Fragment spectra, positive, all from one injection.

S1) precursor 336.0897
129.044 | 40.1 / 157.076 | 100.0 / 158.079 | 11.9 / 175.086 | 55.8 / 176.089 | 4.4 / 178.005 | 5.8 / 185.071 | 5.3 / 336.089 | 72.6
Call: Ion formula probably C19H15ClN3O+. Observed at 594 s.
Peak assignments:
- 336.089 C19H15ClN3O+ (precursor)
- 185.071 C11H9N2O+ loss of C8H6ClN
- 178.005 C9H5ClNO+ loss of C10H10N2
- 175.086 C10H11N2O+ loss of C9H4ClN
- 157.076 C10H9N2+ loss of C9H6ClNO
- 129.044 C8H5N2+

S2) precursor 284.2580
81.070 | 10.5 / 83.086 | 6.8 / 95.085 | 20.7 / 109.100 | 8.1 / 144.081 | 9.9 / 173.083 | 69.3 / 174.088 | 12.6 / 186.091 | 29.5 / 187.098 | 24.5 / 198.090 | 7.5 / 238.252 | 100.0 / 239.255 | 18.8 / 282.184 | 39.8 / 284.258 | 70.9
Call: Likely formula C17H33NO2 ([M+H]+, ion C17H34NO2+). Observed at 636 s.

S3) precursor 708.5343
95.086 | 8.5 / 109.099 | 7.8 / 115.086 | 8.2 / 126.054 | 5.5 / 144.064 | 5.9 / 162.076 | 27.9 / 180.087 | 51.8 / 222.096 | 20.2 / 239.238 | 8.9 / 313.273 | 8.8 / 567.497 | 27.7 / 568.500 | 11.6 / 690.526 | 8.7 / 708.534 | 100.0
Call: Losses from the precursor: H2O to 690.526. Fragments with one fitting formula: 144.064 C6H10NO3+, 115.086 C5H11N2O+, 95.086 C7H11+. Formula candidates: C36H74N3O10+ (87% of fragment height). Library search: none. Observed at 1027 s.

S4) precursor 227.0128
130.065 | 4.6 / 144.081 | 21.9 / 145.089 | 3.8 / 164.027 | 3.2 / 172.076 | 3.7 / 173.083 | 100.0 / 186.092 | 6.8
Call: Ion formula probably C10H9Cl2N2+. This spectrum alone may not be enough to confirm it. Some main peaks are unassigned, so the spectrum may be mixed. Observed at 466 s.

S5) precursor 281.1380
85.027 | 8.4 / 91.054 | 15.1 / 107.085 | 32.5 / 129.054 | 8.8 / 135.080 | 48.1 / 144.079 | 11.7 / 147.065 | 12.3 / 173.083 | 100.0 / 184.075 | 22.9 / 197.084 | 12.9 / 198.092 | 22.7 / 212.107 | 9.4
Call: The ion is C15H21O5+. A better scan would help confirm this. Observed at 611 s.

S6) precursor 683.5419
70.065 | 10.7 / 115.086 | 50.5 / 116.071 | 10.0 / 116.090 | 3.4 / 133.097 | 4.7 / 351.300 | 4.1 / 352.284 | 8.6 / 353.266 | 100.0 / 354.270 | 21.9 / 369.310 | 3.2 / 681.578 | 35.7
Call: Fragments with one fitting formula: 116.071 C5H10NO2+, 115.086 C5H11N2O+, 70.065 C4H8N+. No confident formula. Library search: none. Observed at 886 s.

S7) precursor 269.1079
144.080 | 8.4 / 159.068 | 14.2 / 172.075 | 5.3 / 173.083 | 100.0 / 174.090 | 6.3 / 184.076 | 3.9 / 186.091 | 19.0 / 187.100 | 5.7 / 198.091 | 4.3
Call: Fragments with one fitting formula: 144.080 C10H10N+. Formula candidates: C16H14FN2O+ (92% of fragment height). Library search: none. Observed at 641 s.

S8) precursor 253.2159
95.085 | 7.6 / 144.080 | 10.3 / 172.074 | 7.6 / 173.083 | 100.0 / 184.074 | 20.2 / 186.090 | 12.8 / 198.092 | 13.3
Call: Fragments with one fitting formula: 95.085 C7H11+. No confident formula. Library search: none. Observed at 733 s.

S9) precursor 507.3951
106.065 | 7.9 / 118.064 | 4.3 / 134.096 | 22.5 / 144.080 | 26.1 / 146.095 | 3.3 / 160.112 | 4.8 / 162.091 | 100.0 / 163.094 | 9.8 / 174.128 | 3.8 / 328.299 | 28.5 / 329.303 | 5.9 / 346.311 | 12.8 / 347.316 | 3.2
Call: Ion formula probably C33H51N2O2+. Observed at 1180 s.
Peak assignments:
- 346.311 C23H40NO+ loss of C10H11NO
- 328.299 C23H38N+ loss of C10H13NO2
- 162.091 C10H12NO+
- 160.112 C11H14N+
- 144.080 C10H10N+
- 134.096 C9H12N+
- 118.064 C8H8N+
- 106.065 C7H8N+

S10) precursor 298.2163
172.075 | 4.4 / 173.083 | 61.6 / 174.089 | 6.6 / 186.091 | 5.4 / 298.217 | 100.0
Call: Likely formula C20H27NO ([M+H]+, ion C20H28NO+). Likely class: Quinolines and derivatives. Observed at 677 s.
Peak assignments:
- 298.217 C20H28NO+ (precursor)
- 186.091 C12H12NO+ loss of C8H16
- 173.083 C11H11NO+•
- 172.075 C11H10NO+ loss of C9H18

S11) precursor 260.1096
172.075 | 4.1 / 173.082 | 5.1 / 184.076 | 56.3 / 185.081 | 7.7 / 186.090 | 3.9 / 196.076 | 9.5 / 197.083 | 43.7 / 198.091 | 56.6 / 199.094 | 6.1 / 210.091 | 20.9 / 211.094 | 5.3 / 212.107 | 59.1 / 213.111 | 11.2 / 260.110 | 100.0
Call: Losses from the precursor: CH4S to 212.107. Formula candidates: C15H18NOS+ (73% of fragment height). The first would be C15H17NOS as [M+H]+. Assuming C15H18NOS+: fragments: 212.107 C14H14NO+, 210.091 C14H12NO+, 198.091 C13H12NO+, 196.076 C13H10NO+, 184.076 C12H10NO+, 172.075 C11H10NO+. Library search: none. Observed at 409 s.

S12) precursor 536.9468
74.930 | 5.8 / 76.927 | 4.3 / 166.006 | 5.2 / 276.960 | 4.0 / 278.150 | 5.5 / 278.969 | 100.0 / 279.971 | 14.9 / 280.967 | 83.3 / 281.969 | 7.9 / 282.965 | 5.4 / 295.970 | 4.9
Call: Likely inorganic or metal-containing ion. Observed at 627 s.

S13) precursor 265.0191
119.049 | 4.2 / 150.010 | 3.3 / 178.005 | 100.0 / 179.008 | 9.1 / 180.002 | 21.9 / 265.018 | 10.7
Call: Formula candidates: C12H10ClN2OS+ (86% of fragment height). The first would be C12H9ClN2OS as [M+H]+. Assuming C12H10ClN2OS+: fragment formulas: 178.005 C9H5ClNO+, 119.049 C8H7O+. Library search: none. Observed at 553 s.

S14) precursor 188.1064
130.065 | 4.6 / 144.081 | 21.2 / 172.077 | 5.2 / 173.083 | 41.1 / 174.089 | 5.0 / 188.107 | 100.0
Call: Likely formula C12H13NO ([M+H]+, ion C12H14NO+). Observed at 279 s.
Peak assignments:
- 188.107 C12H14NO+ (precursor)
- 173.083 C11H11NO+•
- 144.081 C10H10N+ loss of C2H4O
- 130.065 C9H8N+ loss of C3H6O

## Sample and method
Sample origin: Burkholderia
MS platform: impact
Sample: extract: ethyl acetate; medium: LB; time: 48 h
Title: Burkholderia trimethoprim LB
MassIVE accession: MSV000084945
